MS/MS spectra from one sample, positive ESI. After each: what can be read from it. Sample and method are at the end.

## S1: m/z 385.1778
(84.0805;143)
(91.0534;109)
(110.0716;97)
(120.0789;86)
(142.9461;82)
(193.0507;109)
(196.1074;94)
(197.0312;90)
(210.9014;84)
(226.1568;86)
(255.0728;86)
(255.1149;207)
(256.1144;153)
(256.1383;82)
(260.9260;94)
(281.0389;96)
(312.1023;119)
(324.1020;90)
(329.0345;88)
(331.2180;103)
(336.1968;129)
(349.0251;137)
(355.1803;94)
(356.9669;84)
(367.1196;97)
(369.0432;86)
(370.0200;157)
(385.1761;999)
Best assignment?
Tentative composition C21H25N2O5+. A better scan would help confirm this. Retention time: 204 s.

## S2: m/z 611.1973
(85.0289;107) [C4H5O2+]
(153.0186;176) [C7H5O4+]
(177.0554;69) [C10H9O3+]
(195.0289;58) [C9H7O5+]
(263.0547;85) [C13H11O6+]
(303.0872;999) [C16H15O6+]
(304.0906;142)
Identity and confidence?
[M+H]+ of C28H34O15; a weak lead is Hesperidin, COc1ccc(C2CC(=O)c3c(O)cc(OC4OC(COC5OC(C)C(O)C(O)C5O)C(O)C(O)C4O)cc3O2)cc1O or something close to it. Class: Flavonoids. Retention time: 170 s.
Chance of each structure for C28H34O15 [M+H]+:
Hesperidin, COc1ccc(C2CC(=O)c3c(O)cc(OC4OC(COC5OC(C)C(O)C(O)C5O)C(O)C(O)C4O)cc3O2)cc1O: 52%
Neohesperidin, COc1ccc(C2CC(=O)c3c(O)cc(OC4OC(CO)C(O)C(O)C4OC4OC(C)C(O)C(O)C4O)cc3O2)cc1O: 15%
none of these: 33%

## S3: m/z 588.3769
(86.0972;299) [C5H12N+]
(120.0795;322)
(126.0558;175) [C6H8NO2+]
(152.1093;91)
(169.0978;127) [C8H13N2O2+]
(183.1476;489)
(199.1807;101) [C11H23N2O+]
(201.1388;140) [C13H17N2+]
(211.1468;229) [C16H19+]
(217.1333;720) [C13H17N2O+]
(218.1357;132)
(225.1275;101) [C16H17O+]
(231.1704;241) [C11H23N2O3+]
(245.1279;999) [C14H17N2O2+]
(246.1387;147)
(248.0482;99)
(263.1415;149)
(324.2336;190) [C22H30NO+]
(358.2108;581)
(406.2247;97) [C22H32NO6+]
(413.9769;96)
(428.4989;96)
(444.3042;94)
(471.2890;92)
(472.2905;168) [C25H38N5O4+]
(493.8057;92)
(496.9959;106)
(558.0163;212)
Best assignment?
Tentative composition C31H50N5O6+. Retention time: 190 s.
Chance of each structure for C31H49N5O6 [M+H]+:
CCC(C)C(NC(=O)C(NC(=O)C1CCCN1C(=O)C(N)Cc1ccccc1)C(C)CC)C(=O)NC(C(=O)O)C(C)C: 7%
CCC(C)C(NC(=O)C1CCCN1C(=O)C(N)Cc1ccccc1)C(=O)NC(CC(C)C)C(=O)NC(C(=O)O)C(C)C: 6%
CCC(C)C(NC(=O)C1CCCN1C(=O)C(N)Cc1ccccc1)C(=O)NC(C(=O)NC(CC(C)C)C(=O)O)C(C)C (in silico): 5%
none of these: 82%

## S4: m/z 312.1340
(82.0662;104) [C5H8N+]
(84.9581;98)
(92.0492;263) [C6H6N+]
(93.0506;78)
(95.0374;89)
(108.0437;441) [C6H6NO+]
(109.0763;113) [C6H9N2+]
(109.0991;91)
(130.0654;87) [C9H8N+]
(142.9472;96)
(143.0540;89)
(146.9550;78)
(155.0674;154)
(156.0124;219)
(156.0774;999) [C6H10N3O2+]
(173.0614;141)
(182.0970;87) [C13H12N+]
(186.0375;82)
(188.0803;96)
(192.0803;113) [C14H10N+]
(195.1032;80)
(212.9758;89)
(213.9812;80)
(230.0819;100) [C13H12NO3+ loss of C4H6N2]
(240.1050;80)
(243.9523;100)
(245.1066;291)
(295.1075;400) [C17H15N2O3+ loss of NH3]
What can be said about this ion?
Ion C17H18N3O3+, likely [M+H]+ of C17H17N3O3; structure open. A better scan would help confirm this. Retention time: 201 s.

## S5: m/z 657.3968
(84.0807;101) [C5H10N+]
(86.0953;69)
(116.0684;107)
(120.0811;73) [C8H10N+]
(126.0536;63)
(155.0886;87)
(167.1187;91) [C9H15N2O+]
(195.1147;104)
(199.1440;120) [C10H19N2O2+]
(201.0705;77) [C16H9+]
(201.1382;87) [C13H17N2+]
(261.1579;65)
(263.1405;999) [C14H19N2O3+]
(294.1091;63) [C13H16N3O5+]
(298.2047;62)
(312.1562;61) [C14H22N3O5+]
(318.1392;69) [C11H20N5O6+]
(360.1908;726)
(361.1954;155)
(409.2473;82)
(444.2191;71)
(453.1923;62) [C26H29O7+]
(460.2486;62)
(490.2005;61)
(542.1046;63)
(546.3295;63)
(570.2940;62) [C29H40N5O7+ loss of C5H13N]
(655.2591;85)
Which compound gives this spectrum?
Tentative composition C34H53N6O7+. Retention time: 174 s.
Chance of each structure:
CC(C)C(N)C(=O)NC(C(=O)NC(C(=O)N1CCCC1C(=O)N1CCCC1C(=O)NC(Cc1ccccc1)C(=O)O)C(C)C)C(C)C as [M+H]+: 20%
Apicidin D1, CCC(C)C1NC(=O)C(Cc2cn(OC)c3ccccc23)NC(=O)C(CCCCCC(=O)C(C)O)NC(=O)C2CCCCN2C1=O as [M+NH4]+: 4%
none of these: 76%

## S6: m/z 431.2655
(86.0965;999) [C5H12N+]
(130.0652;107) [C9H8N+]
(131.0679;58)
(146.0591;164)
(147.1128;45) [C6H15N2O2+]
(153.0586;88)
(159.0911;47) [C10H11N2+]
(170.0639;45)
(188.0697;383)
(199.1835;327)
(205.0949;208)
(225.1636;65) [C17H21+]
(273.0792;104)
(278.1502;50) [C14H20N3O3+]
(284.0739;42)
(284.1772;44)
(306.1232;49)
(311.1728;51) [C14H23N4O4+]
(312.9220;45)
(318.1773;94)
(327.6748;51)
(356.0737;60)
(369.1144;44)
(380.1552;49)
(385.1231;43)
(388.1524;47)
(389.1833;70)
(393.1915;43)
What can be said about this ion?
Tentative composition C23H35N4O4+. Retention time: 174 s.

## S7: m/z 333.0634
(103.0544;48) [C8H7+]
(108.0480;95) [C3H10NOS+]
(121.0637;83)
(130.0664;799) [C9H8N+]
(131.0765;34)
(139.0101;50)
(143.0701;72) [C7H11O3+]
(151.1104;50)
(170.0578;62) [C9H9NNaO+]
(174.8762;69)
(177.8990;48)
(194.9689;64)
(197.0121;62)
(210.1563;56)
(220.0085;59)
(231.0437;51)
(233.1283;60)
(240.8487;57)
(248.0559;50)
(248.9411;40)
(255.8362;48)
(261.0813;50)
(271.9661;50)
(289.0941;66)
(290.8686;38)
(316.0528;41)
(317.3646;79)
(333.0634;999) [C12H14N4NaO4S+ (precursor)]
Identity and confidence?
Tentatively Sulfadimethoxine, COc1cc(NS(=O)(=O)c2ccc(N)cc2)nc(OC)n1 (C12H14N4O4S, [M+Na]+). This ion alone may not settle the call. Retention time: 204 s.

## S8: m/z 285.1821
(84.0440;973) [C4H6NO+]
(85.0492;66)
(86.0967;999) [C5H12N+]
(87.0997;57)
(99.0987;62)
(123.1110;69)
(132.1012;269) [C6H14NO2+]
(136.9321;60)
(141.0682;60)
(144.9612;85)
(146.0613;71) [C9H8NO+]
(148.0089;63)
(159.1247;65)
(161.0974;62)
(171.0460;56)
(196.9599;65)
(197.1313;455)
(204.9520;65)
(205.9675;60)
(206.9566;75)
(214.9426;74)
(225.1677;54)
(236.1523;74)
(243.1250;54)
(260.9334;65)
(267.1678;62)
(283.1023;54)
(283.1375;56)
Which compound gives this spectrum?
Ion C14H25N2O4+, likely [M+H]+ of C14H24N2O4; structure open. Class: Carboxylic acids and derivatives. Retention time: 212 s.

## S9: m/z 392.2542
(86.0968;459) [C5H12N+]
(120.0809;999) [C8H10N+]
(121.0829;53)
(233.1670;184)
(245.1842;41)
Which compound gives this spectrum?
Ion C21H34N3O4+, likely [M+H]+ of C21H33N3O4; structure open. A better scan would help confirm this. Retention time: 177 s.
Chance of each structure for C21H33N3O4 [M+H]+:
Leu-Phe-Leu, CC(C)CC(N)C(=O)NC(Cc1ccccc1)C(=O)NC(CC(C)C)C(=O)O: 14%
Leu-Leu-Phe, CC(C)CC(N)C(=O)NC(CC(C)C)C(=O)NC(Cc1ccccc1)C(=O)O: 6%
Ile-Phe-Leu, CCC(C)C(N)C(=O)NC(Cc1ccccc1)C(=O)NC(CC(C)C)C(=O)O: 6%
Ile-Phe-Ile, CCC(C)C(N)C(=O)NC(Cc1ccccc1)C(=O)NC(C(=O)O)C(C)CC: 5%
Leu-Phe-Ile, CCC(C)C(NC(=O)C(Cc1ccccc1)NC(=O)C(N)CC(C)C)C(=O)O: 4%
none of these: 65%

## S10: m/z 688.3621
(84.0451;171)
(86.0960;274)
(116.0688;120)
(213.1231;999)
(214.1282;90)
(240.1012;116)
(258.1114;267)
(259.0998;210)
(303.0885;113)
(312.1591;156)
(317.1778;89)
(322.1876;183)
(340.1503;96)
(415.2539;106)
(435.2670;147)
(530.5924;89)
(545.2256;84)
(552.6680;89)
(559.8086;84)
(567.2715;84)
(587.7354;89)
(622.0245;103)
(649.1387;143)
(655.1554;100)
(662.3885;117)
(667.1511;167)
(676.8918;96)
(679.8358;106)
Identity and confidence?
By mass alone: 86.0960 C5H12N+, 84.0451 C4H6NO+. Possible markers: 86.0960 (leucine or isoleucine immonium), 84.0451 (glutamate or glutamine fragment). Retention time: 172 s.

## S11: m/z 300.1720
(81.0698;88) [C6H9+]
(102.0888;82)
(112.9902;64)
(120.9791;77)
(125.0962;74) [C8H13O+]
(130.0649;999) [C9H8N+]
(131.0642;231)
(136.9449;87)
(146.0610;56) [C9H8NO+]
(153.0179;98)
(154.0614;67) [C6H8N3O2+]
(156.9806;53)
(159.0872;53)
(170.0642;53)
(171.1119;66) [C8H15N2O2+]
(177.0063;53)
(178.1210;55)
(183.1075;56)
(186.8684;71)
(188.0700;53) [C11H10NO2+]
(193.0315;56)
(201.1374;90) [C13H17N2+ loss of C4H5NO2]
(202.8943;58)
(216.9983;59)
(235.8905;64)
(253.1003;75)
(293.0278;66)
(298.0456;58)
Best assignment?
Tentative composition C17H22N3O2+. Retention time: 193 s.

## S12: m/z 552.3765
(98.0580;84)
(116.0711;85) [C5H10NO2+]
(126.0513;118)
(127.0556;87)
(129.1089;78)
(157.1059;81)
(183.1516;379)
(211.1451;766) [C11H19N2O2+]
(212.1465;176)
(213.1322;82)
(229.1549;999) [C11H21N2O3+]
(230.1625;230) [C9H20N5O2+]
(232.1444;75) [C13H18N3O+]
(255.1701;93) [C13H23N2O3+]
(292.0268;99)
(302.0989;87)
(324.2273;81) [C17H30N3O3+]
(343.2462;73)
(347.0630;85)
(359.1932;75) [C15H27N4O6+]
(361.9607;101)
(367.8439;76)
(424.9897;104)
(439.2944;107)
(457.0890;82)
(457.8640;81)
(461.1784;92)
(519.0798;79)
What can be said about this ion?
Ion C28H50N5O6+, likely [M+H]+ of C28H49N5O6; structure open. Retention time: 185 s.
Chance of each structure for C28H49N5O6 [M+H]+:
CCC(C)C(N)C(=O)N1CCCC1C(=O)NC(C(=O)N1CCCC1C(=O)NC(C(=O)O)C(C)CC)C(C)CC (in silico): 20%
none of these: 80%

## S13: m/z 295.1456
(77.0402;47)
(95.0856;70) [C7H11+]
(105.0450;52) [C6H5N2+]
(113.0335;156) [C4H5N2O2+]
(120.0812;999) [C8H10N+]
(121.0825;161)
(130.0657;99) [C9H8N+]
(131.0536;53)
(134.0273;64)
(144.0037;55)
(145.0916;53)
(148.0737;60)
(157.0153;47)
(158.9567;60)
(163.0107;49)
(164.0208;59)
(165.0949;50)
(181.0149;49)
(193.1067;67)
(205.1045;64)
(216.1454;45)
(222.1251;117)
(224.9388;47)
(226.9428;48)
(250.1252;54)
(267.1504;85) [C17H19N2O+ loss of CO]
(278.1411;55)
(281.0670;48)
Annotation?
Tentative composition C18H19N2O2+. Retention time: 208 s.
Chance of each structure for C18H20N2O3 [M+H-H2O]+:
Phe-Phe, NC(Cc1ccccc1)C(=O)NC(Cc1ccccc1)C(=O)O: 26%
none of these: 74%

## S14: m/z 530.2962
(84.0792;84)
(102.0545;57) [C4H8NO2+]
(120.0824;137)
(127.0865;506) [C6H11N2O+]
(136.0736;84)
(146.0561;79) [C4H8N3O3+]
(155.0834;463)
(185.1646;58) [C10H21N2O+]
(211.1334;70) [C12H19O3+]
(229.1550;999) [C11H21N2O3+]
(230.1496;64) [C10H20N3O3+]
(233.0795;59)
(239.0841;58) [C19H11+]
(245.1308;59)
(261.1241;97) [C14H17N2O3+]
(269.0095;75)
(273.0604;65) [C12H9N4O4+]
(276.1193;71) [C10H18N3O6+]
(284.1425;104) [C21H18N+]
(285.1428;75)
(302.1492;68) [C16H20N3O3+]
(303.0540;61)
(369.0695;58)
(383.1920;64) [C17H27N4O6+]
(397.1646;61) [C23H25O6+]
(439.9032;71)
(442.0710;68)
(494.7106;61)
Best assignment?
Tentative composition C27H40N5O6+. A better scan would help confirm this. Retention time: 170 s.
Chance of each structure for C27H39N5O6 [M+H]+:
CCC(C)C(NC(=O)C1CCCN1C(=O)C(Cc1ccccc1)NC(=O)C1CCCN1C(=O)CN)C(=O)O: 15%
CC(C)CC(NC(=O)C1CCCN1C(=O)C(Cc1ccccc1)NC(=O)C1CCCN1C(=O)CN)C(=O)O: 7%
CCC(C)C(NC(=O)C1CCCN1C(=O)CNC(=O)C1CCCN1C(=O)C(N)Cc1ccccc1)C(=O)O: 3%
none of these: 75%

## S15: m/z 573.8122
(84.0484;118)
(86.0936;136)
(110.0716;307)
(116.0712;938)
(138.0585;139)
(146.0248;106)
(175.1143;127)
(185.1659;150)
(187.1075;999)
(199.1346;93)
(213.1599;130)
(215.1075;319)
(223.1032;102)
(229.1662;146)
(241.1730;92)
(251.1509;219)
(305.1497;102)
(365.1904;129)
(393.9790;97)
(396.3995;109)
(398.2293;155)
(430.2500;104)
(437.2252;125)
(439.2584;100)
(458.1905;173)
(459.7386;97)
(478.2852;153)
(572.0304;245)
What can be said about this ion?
By mass alone: 116.0712 C5H10NO2+. Retention time: 172 s.

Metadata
Source given for the study: multiple bacteria species
Instrument: maXis
Run details: medium: fecal culture medium with bile salts; method: polar C18 reverse phase, positive ESI, maXis Q-ToF; strain: Bacteroides sp. D2; time: 72 h anaerobic incubation; material: bacterial culture; extract: methanol
Project: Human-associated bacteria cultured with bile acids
